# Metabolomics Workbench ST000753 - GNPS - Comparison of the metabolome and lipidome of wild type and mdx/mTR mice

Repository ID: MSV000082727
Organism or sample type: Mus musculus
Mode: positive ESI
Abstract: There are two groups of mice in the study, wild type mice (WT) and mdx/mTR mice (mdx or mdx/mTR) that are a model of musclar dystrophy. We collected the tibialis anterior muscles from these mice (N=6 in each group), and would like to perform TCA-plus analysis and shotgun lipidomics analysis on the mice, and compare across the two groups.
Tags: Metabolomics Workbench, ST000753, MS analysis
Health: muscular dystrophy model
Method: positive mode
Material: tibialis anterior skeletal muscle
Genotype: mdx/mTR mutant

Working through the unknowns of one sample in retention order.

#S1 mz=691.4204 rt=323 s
ms2 = [(413.2644,100,"C24H38NaO4+"),(301.1394,27),(185.0756,2),(184.0726,8)]
Annotation: Ion C40H60NaO8+, likely [M+Na]+ of C40H60O8; structure open. (p = 0.75)

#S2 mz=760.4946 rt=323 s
ms2 = [(760.4936,100,"precursor"),(702.5706,3),(702.5363,2),(701.5454,1),(619.4718,78,"C41H63O4+ (C2H8NO4P lost)"),(617.4915,1),(575.5035,15,"C37H67O4+ (C6H4NO4P lost)"),(184.0726,11,"C5H15NO4P+")]
Annotation: Tentative composition C43H71NO8P+. Class: Glycerophospholipids. (p = 0.87)

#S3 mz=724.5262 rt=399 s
ms2 = [(724.5281,100,"precursor"),(722.2133,1),(706.5236,4),(583.5095,24,"C39H67O3+ (C2H8NO4P lost)"),(484.2831,7,"C25H43NO6P+"),(438.2977,2),(364.2627,41),(361.2751,65,"C23H37O3+"),(330.2810,1),(287.2371,1),(279.2685,3,"C19H35O+"),(269.2268,2),(266.2840,3,"C18H36N+"),(203.1798,3,"C15H23+"),(171.1156,1),(133.1016,1),(131.0862,1),(129.0556,1),(121.1014,1),(119.0855,1)]
Annotation: A weak lead: PE O-36:5, C41H74NO7P, [M+H]+. (p = 0.59)

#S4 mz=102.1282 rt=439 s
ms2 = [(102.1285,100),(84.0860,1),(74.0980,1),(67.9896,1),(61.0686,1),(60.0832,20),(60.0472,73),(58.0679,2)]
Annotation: Tentative composition C6H16N+.

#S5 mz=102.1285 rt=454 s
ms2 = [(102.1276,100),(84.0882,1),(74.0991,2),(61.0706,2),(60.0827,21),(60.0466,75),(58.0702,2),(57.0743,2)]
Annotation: Tentative composition C6H16N+.

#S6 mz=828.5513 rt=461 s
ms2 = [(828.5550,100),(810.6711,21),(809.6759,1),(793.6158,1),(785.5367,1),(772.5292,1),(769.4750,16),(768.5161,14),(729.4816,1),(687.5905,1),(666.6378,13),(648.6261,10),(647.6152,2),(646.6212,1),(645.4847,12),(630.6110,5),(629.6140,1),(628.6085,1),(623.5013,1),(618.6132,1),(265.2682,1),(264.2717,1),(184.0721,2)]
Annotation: The ion is C46H80NNaO8P+.

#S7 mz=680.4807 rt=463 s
ms2 = [(680.4811,17,"precursor"),(663.4534,100,"C42H64O4P+ (NH3 lost)"),(607.3917,33,"C38H56O4P+ (C4H11N lost)"),(551.3288,21,"C34H48O4P+ (C8H19N lost)"),(495.2662,16,"C30H40O4P+ (C12H27N lost)"),(439.2035,4)]
Annotation: Tentatively Tris(2,4-di-tert-butylphenyl)phosphate, CC(C)(C)c1ccc(OP(=O)(Oc2ccc(C(C)(C)C)cc2C(C)(C)C)Oc2ccc(C(C)(C)C)cc2C(C)(C)C)c(C(C)(C)C)c1 (C42H63O4P, [M+NH4]+). Class: Organic phosphoric acids and derivatives. (p = 0.55).
Candidates for C42H63O4P [M+NH4]+, with the chance of each: Tris(2,4-di-tert-butylphenyl)phosphate, CC(C)(C)c1ccc(OP(=O)(Oc2ccc(C(C)(C)C)cc2C(C)(C)C)Oc2ccc(C(C)(C)C)cc2C(C)(C)C)c(C(C)(C)C)c1 0.55; tris(3,5-ditert-butylphenyl) phosphate, CC(C)(C)c1cc(OP(=O)(Oc2cc(C(C)(C)C)cc(C(C)(C)C)c2)Oc2cc(C(C)(C)C)cc(C(C)(C)C)c2)cc(C(C)(C)C)c1 0.04; other 0.41

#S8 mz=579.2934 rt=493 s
ms2 = [(579.2943,24,"precursor"),(301.1410,100,"C16H22NaO4+")]
Annotation: Tentative composition C32H44NaO8+. A better scan would help confirm this. (p = 0.73)

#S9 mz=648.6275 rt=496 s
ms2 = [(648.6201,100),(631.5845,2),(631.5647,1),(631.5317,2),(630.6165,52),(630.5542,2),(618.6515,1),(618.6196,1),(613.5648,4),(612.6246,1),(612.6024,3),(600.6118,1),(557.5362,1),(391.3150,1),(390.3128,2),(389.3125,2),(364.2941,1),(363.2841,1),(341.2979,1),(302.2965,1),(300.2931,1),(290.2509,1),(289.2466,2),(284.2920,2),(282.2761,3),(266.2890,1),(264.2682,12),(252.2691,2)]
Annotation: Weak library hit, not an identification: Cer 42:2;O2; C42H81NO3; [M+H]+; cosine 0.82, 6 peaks. Candidate ion formulas, none certain: C42H82NO3+ (score 0.93, explains 35%). If right, neutral C42H81NO3, [M+H]+. If C42H82NO3+: fragments: 630.6165 C42H80NO2+, 264.2682 C18H34N+. Losses from the precursor: H2O to 630.6165.
